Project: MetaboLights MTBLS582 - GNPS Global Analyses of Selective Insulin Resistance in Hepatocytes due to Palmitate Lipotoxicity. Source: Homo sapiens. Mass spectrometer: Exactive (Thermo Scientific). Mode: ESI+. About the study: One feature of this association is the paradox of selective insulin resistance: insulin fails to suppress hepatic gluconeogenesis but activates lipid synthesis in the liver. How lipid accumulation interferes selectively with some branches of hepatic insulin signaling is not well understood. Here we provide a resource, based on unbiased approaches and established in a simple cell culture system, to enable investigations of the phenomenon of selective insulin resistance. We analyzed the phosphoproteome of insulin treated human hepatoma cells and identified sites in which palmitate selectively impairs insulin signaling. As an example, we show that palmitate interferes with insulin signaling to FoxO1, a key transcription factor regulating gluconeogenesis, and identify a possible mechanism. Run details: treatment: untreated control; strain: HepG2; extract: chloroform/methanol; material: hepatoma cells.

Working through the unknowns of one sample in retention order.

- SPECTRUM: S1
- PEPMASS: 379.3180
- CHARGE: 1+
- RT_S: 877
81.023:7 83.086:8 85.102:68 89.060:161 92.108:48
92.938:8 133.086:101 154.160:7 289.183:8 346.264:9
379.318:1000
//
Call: Ion formula probably C22H44NaO3+.
Fragment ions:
379.318 = precursor
85.102 = C6H13+
83.086 = C6H11+

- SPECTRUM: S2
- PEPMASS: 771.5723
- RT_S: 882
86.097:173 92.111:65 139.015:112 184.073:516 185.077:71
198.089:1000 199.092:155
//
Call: Ion formula probably C43H81NO8P+.

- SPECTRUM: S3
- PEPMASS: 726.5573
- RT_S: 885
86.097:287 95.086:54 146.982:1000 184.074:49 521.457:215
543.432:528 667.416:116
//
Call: By mass alone: 95.086 C7H11+, 86.097 C5H12N+.

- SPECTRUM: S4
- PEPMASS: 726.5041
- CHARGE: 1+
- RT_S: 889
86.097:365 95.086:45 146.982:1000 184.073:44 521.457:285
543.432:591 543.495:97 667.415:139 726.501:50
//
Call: Probably PC 30:1, C38H74NO8P, as [M+Na]+.
Fragment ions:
726.501 = precursor
146.982 = C2H5NaO4P+
95.086 = C7H11+
86.097 = C5H12N+

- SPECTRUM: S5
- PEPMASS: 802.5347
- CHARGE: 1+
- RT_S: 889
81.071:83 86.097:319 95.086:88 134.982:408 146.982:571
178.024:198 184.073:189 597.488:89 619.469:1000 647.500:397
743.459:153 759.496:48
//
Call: Ion C44H78NNaO8P+, likely [M+Na]+ of C44H78NO8P; structure open. Class: Glycerophospholipids. A better scan would help confirm this.
Fragment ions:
759.496 = C42H73NaO8P+ (loss of C2H5N)
647.500 = C34H73NaO7P+
619.469 = C32H69NaO7P+
178.024 = C3H10NNaO4P+
146.982 = C2H5NaO4P+
134.982 = CH5NaO4P+
95.086 = C7H11+
86.097 = C5H12N+
81.071 = C6H9+

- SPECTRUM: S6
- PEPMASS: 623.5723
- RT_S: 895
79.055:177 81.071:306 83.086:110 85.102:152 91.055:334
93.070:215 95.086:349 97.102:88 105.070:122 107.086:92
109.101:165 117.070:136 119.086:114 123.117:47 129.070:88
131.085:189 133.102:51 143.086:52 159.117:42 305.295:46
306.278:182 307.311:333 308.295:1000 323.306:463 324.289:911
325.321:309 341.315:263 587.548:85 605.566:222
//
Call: Ion C38H75N2O4+, likely [M+H]+ of C38H74N2O4; structure open.

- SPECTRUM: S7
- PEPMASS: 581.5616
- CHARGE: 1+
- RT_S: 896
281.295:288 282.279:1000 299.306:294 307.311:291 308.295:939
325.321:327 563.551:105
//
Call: Ion C36H73N2O3+, likely [M+H]+ of C36H72N2O3; structure open.

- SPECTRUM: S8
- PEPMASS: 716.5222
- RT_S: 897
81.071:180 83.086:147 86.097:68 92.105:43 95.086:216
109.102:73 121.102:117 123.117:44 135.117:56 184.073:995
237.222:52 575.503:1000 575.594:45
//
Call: Composition C39H75NO8P+; not identified further. Class: Glycerophospholipids.
Fragment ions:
237.222 = C16H29O+
184.073 = C5H15NO4P+
135.117 = C10H15+
123.117 = C9H15+
121.102 = C9H13+
109.102 = C8H13+
95.086 = C7H11+
86.097 = C5H12N+
83.086 = C6H11+
81.071 = C6H9+

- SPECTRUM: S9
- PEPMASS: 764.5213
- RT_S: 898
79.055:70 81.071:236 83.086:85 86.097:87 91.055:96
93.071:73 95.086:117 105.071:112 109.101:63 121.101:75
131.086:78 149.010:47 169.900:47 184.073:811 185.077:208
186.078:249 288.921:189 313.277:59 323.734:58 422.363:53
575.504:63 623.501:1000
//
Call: Composition C43H75NO8P+; not identified further.

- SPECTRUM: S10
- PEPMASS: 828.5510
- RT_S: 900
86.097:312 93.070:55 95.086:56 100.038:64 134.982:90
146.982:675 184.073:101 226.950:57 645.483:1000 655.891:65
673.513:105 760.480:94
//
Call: Ion C46H80NNaO8P+, likely [M+Na]+ of C46H80NO8P; structure open. Class: Glycerophospholipids.
Fragment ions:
184.073 = C9H12O4+•
146.982 = C2H5NaO4P+
134.982 = CH5NaO4P+
100.038 = C2H7NNaO2+
95.086 = C7H11+
93.070 = C7H9+
86.097 = C5H12N+

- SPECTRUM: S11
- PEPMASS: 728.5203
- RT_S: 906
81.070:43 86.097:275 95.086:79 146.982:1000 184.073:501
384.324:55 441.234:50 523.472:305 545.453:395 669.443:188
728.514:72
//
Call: Ion C38H76NNaO8P+, likely [M+Na]+ of C38H76NO8P; structure open. Class: Glycerophospholipids.
Fragment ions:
728.514 = precursor
523.472 = C31H64NaO4+
146.982 = C2H5NaO4P+
95.086 = C7H11+
86.097 = C5H12N+
81.070 = C6H9+

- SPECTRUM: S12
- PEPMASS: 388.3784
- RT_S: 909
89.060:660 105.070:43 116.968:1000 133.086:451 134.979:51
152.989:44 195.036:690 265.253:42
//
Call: By mass alone: 133.086 C6H13O3+, 89.060 C4H9O2+.

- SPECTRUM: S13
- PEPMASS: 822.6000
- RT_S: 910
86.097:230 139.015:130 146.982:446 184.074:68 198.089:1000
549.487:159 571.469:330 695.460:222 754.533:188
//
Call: Ion formula probably C47H85NO8P+.
Fragment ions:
754.533 = C46H75O6P+•
198.089 = C6H17NO4P+
184.074 = C5H15NO4P+
139.015 = C3H8O4P+
86.097 = C5H12N+

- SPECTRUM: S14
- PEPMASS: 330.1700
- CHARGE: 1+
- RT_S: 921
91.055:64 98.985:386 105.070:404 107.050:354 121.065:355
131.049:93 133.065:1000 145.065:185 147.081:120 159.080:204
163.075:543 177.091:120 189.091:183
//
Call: Tentatively c1cc(OCC2CO2)ccc1Cc1ccc(OCC2CO2)cc1 or a related isomer (C19H20O4, [M+NH4]+). Class: Benzene and substituted derivatives.
Structure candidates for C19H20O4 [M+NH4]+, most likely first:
c1cc(OCC2CO2)ccc1Cc1ccc(OCC2CO2)cc1: 0.15
c1ccc(OCC2CO2)c(Cc2ccccc2OCC2CO2)c1: 0.12
c1ccc(OCC2CO2)c(Cc2ccc(OCC3CO3)cc2)c1: 0.07
none of these: 0.66
Fragment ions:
189.091 = C12H13O2+
177.091 = C11H13O2+
163.075 = C10H11O2+
159.080 = C11H11O+
147.081 = C10H11O+
145.065 = C10H9O+
133.065 = C9H9O+
131.049 = C9H7O+
121.065 = C8H9O+
107.050 = C7H7O+
105.070 = C8H9+
91.055 = C7H7+

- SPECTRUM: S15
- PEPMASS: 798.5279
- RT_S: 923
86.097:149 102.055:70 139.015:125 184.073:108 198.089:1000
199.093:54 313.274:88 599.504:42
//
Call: Ion formula probably C43H77NO10P+.
Fragment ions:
599.504 = C39H67O4+
198.089 = C6H17NO4P+
184.073 = C5H15NO4P+
139.015 = C3H8O4P+
102.055 = C4H8NO2+
86.097 = C5H12N+

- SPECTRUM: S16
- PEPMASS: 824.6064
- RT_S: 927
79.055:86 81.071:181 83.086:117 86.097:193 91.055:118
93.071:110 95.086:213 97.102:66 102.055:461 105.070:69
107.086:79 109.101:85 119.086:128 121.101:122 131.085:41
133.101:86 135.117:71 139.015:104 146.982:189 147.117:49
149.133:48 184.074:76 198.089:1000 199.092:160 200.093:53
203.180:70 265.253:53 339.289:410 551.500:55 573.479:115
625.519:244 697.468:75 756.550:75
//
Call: By mass alone: 133.101 C10H13+, 121.101 C9H13+, 119.086 C9H11+, 109.101 C8H13+, 107.086 C8H11+, 105.070 C8H9+, 102.055 C4H8NO2+, 97.102 C7H13+, 95.086 C7H11+, 93.071 C7H9+, 91.055 C7H7+, 86.097 C5H12N+, 83.086 C6H11+, 81.071 C6H9+, 79.055 C6H7+.
